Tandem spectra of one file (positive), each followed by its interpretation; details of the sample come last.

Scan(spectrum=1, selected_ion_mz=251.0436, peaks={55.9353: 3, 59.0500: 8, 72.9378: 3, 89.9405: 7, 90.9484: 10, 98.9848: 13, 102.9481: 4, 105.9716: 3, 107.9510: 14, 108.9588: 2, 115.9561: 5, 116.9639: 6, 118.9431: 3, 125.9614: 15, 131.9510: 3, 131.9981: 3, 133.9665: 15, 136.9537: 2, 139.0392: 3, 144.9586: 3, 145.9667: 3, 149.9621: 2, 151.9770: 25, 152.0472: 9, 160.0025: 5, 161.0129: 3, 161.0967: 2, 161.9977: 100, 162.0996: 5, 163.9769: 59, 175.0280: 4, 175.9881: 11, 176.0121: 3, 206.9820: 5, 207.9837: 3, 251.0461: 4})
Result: Likely inorganic or metal-containing ion. tR 0.5 min.

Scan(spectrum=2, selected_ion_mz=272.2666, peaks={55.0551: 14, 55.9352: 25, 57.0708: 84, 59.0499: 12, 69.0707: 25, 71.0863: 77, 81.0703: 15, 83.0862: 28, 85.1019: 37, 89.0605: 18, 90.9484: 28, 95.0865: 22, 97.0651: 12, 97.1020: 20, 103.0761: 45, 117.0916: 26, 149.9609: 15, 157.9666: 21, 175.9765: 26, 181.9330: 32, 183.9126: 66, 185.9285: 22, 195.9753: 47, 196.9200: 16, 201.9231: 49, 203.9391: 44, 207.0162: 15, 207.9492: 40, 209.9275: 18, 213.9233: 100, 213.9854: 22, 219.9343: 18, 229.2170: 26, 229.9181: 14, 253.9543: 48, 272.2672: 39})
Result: Ion formula probably C17H35O2+. What was isolated is the M+1 isotope of that ion. tR 0.5 min.

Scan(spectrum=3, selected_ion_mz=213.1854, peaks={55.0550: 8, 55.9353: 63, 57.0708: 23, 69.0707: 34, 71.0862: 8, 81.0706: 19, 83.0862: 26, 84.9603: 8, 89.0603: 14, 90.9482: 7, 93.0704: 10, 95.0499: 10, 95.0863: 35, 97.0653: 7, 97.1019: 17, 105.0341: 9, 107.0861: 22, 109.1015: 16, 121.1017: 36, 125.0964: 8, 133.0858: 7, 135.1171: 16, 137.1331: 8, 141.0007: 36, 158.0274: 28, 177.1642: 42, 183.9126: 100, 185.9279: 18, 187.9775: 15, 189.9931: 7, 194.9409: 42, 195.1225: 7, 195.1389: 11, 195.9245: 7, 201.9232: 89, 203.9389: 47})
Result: C13H25O2+; most likely C13H24O2 as [M+H]+. No structure assigned. Much of the strong signal is not assigned to this ion. tR 0.5 min.

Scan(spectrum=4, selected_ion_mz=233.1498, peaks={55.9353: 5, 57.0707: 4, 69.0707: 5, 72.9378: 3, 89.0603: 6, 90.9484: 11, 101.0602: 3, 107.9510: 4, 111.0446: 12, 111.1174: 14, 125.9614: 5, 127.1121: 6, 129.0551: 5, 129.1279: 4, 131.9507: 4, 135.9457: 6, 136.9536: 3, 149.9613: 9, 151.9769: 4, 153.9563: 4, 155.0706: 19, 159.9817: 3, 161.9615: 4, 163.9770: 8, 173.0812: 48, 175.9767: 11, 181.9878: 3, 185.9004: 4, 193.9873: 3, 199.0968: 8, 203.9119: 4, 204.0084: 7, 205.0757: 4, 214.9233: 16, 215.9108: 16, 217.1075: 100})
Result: Low-mass fragments fit 127.1121 C8H15O+, 111.1174 C8H15+, 111.0446 C6H7O2+, 89.0603 C4H9O2+, 69.0707 C5H9+. tR 0.5 min.

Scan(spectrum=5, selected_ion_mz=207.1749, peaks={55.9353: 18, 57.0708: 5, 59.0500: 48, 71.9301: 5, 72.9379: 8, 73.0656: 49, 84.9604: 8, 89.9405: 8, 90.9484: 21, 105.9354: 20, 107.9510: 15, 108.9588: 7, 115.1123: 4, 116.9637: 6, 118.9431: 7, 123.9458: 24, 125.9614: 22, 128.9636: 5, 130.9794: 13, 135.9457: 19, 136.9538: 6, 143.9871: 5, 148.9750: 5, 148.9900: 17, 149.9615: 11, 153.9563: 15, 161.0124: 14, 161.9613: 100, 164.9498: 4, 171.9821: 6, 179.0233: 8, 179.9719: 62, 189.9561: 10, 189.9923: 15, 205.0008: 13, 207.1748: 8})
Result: C14H23O+; most likely C14H22O as [M+H]+. No structure assigned. Much of the strong signal is not assigned to this ion. tR 0.5 min.

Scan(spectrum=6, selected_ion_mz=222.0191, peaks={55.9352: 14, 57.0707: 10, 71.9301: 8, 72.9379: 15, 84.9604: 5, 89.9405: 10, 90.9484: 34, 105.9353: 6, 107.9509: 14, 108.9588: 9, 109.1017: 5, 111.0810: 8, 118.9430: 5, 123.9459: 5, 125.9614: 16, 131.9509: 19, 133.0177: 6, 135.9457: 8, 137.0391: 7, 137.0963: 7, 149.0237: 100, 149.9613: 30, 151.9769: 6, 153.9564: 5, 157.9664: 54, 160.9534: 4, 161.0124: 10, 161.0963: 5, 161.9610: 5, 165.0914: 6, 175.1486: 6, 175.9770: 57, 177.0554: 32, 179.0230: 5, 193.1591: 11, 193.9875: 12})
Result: Reads as iron adduct ion (FeC6H14O5+). tR 0.5 min.

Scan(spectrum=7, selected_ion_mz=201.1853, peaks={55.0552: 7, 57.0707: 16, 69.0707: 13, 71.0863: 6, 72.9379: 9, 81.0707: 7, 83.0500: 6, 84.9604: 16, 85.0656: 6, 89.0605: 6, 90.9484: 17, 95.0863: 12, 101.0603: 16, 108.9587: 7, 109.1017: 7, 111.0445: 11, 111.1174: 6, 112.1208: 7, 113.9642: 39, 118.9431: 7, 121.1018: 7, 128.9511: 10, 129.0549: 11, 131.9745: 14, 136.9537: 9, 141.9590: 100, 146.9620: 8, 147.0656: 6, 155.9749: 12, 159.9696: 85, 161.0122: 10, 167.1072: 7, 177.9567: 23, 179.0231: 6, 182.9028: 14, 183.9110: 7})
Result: C12H25O2+; most likely C12H24O2 as [M+H]+. No structure assigned. Much of the strong signal is not assigned to this ion. tR 0.4 min.

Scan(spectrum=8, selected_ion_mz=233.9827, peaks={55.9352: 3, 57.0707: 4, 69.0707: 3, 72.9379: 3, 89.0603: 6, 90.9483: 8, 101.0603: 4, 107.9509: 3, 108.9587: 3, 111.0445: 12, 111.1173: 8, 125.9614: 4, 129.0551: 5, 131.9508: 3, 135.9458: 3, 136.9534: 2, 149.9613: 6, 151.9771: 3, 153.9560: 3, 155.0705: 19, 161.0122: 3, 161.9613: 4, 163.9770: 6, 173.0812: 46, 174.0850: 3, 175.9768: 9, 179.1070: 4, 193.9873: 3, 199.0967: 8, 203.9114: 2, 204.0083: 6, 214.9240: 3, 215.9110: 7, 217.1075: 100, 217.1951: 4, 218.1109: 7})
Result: No annotation. tR 0.4 min.

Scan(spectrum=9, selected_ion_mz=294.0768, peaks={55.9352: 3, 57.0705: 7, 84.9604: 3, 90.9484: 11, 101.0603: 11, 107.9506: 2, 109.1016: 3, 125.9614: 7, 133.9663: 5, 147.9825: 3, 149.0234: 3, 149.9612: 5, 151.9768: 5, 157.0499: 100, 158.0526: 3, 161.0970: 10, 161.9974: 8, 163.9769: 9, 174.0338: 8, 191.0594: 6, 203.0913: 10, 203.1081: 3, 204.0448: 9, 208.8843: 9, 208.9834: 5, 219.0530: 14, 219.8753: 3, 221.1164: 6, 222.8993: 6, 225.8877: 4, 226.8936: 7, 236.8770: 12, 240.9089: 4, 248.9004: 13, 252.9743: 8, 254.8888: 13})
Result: Tentative formulas, best first: C17H12NO4+ 0.36. Low-mass fragments fit 101.0603 C5H9O2+, 57.0705 C4H9+. tR 0.5 min.

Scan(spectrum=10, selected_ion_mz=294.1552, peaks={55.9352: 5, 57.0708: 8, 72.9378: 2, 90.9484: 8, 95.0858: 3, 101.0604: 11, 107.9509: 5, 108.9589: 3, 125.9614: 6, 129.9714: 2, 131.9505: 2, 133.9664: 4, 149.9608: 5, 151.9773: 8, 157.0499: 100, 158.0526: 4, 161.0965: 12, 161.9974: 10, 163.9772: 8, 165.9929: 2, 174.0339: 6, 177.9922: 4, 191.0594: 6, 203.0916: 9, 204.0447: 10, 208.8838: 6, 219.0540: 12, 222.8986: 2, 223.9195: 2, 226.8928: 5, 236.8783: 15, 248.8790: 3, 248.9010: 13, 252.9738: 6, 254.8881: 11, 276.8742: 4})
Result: Tentatively Triethyl citrate, CCOC(=O)CC(O)(CC(=O)OCC)C(=O)OCC (C12H20O7, [M+NH4]+). Likely class: Carboxylic acids and derivatives. tR 0.4 min.
Structure candidates for C12H20O7 [M+NH4]+, most likely first: Triethyl citrate, CCOC(=O)CC(O)(CC(=O)OCC)C(=O)OCC 0.56; triethyl 1-hydroxypropane-1,2,3-tricarboxylate, CCOC(=O)CC(C(=O)OCC)C(O)C(=O)OCC 0.04; not listed 0.40
Peaks: 57.0708 C4H9+; 101.0604 C5H9O2+; 157.0499 C7H9O4+; 161.0965 C11H13O+; 203.0916 C9H15O5+ (loss of C3H9NO2)

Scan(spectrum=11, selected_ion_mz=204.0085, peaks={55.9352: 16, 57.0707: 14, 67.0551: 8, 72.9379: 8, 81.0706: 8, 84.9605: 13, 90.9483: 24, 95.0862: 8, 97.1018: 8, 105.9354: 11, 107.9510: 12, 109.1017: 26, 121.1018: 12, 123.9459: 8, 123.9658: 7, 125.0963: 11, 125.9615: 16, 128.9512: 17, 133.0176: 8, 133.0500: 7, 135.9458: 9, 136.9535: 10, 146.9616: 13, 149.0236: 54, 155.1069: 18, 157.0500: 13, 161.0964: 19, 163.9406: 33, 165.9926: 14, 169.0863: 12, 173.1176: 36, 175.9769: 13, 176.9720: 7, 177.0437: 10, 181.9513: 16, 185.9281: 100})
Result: Reads as iron adduct ion (FeC6H12O4+). tR 0.5 min.

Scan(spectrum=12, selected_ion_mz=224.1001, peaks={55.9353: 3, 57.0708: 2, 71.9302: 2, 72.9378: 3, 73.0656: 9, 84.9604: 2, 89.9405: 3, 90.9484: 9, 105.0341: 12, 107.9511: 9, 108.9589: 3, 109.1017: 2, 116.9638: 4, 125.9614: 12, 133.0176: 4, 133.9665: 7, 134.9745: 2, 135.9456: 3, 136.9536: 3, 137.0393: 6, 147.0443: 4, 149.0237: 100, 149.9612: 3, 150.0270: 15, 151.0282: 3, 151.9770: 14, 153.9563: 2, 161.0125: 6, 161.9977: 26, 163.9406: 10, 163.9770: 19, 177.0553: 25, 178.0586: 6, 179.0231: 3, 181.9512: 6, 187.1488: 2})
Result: Likely Diethyl phthalate, CCOC(=O)c1ccccc1C(=O)OCC (C12H14O4, [M+H]+). What was isolated is the M+1 isotope of that ion. tR 0.5 min.

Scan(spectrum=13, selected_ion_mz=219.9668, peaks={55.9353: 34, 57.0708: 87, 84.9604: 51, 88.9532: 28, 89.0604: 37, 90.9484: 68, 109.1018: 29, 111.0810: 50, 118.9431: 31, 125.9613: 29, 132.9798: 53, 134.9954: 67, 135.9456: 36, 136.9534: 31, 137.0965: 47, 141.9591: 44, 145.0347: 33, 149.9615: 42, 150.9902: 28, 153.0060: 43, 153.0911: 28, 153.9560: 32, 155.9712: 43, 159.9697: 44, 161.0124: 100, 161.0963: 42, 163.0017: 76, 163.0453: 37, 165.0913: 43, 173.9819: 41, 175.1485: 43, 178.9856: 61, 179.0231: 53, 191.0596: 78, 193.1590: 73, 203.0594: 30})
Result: Unassigned. tR 0.5 min.

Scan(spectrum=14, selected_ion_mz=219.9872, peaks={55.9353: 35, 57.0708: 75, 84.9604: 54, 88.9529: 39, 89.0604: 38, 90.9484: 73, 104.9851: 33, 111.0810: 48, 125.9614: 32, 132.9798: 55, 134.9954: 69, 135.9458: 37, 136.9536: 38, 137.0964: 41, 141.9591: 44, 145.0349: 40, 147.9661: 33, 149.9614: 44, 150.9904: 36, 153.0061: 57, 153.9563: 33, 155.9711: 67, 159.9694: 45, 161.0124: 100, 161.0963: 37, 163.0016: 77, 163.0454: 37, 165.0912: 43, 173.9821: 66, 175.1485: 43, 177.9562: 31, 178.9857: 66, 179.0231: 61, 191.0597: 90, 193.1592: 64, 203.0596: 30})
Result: Precursor loses CH2O2 to 173.9821, CH2O2 + H2O to 155.9711. tR 0.5 min.

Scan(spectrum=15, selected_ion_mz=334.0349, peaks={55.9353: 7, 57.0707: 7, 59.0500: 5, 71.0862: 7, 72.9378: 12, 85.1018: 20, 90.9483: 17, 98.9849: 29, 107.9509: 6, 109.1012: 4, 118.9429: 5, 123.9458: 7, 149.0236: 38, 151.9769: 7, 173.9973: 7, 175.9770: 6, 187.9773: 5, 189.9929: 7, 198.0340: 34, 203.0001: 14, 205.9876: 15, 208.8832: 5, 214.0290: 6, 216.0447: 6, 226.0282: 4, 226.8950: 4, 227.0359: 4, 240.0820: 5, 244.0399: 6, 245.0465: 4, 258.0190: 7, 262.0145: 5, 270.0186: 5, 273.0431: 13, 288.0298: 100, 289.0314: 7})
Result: Likely metal adduct ion. tR 0.5 min.

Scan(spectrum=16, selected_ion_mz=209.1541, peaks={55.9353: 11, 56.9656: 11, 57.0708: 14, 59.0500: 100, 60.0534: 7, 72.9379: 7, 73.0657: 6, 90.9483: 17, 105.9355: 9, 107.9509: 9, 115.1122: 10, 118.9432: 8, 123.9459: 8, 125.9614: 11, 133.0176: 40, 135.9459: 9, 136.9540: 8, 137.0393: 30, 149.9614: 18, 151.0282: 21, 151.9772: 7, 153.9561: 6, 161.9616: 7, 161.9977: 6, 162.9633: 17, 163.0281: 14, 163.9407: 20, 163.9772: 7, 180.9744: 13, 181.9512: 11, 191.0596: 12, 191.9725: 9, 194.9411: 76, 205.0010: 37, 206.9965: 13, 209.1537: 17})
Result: C13H21O2+; most likely C13H20O2 as [M+H]+. No structure assigned. Much of the strong signal is not assigned to this ion. tR 0.4 min.

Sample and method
Source given for the study: environmental samples
Sample metadata: material: fracking fluid; method: amino acid targeted analysis
Dataset: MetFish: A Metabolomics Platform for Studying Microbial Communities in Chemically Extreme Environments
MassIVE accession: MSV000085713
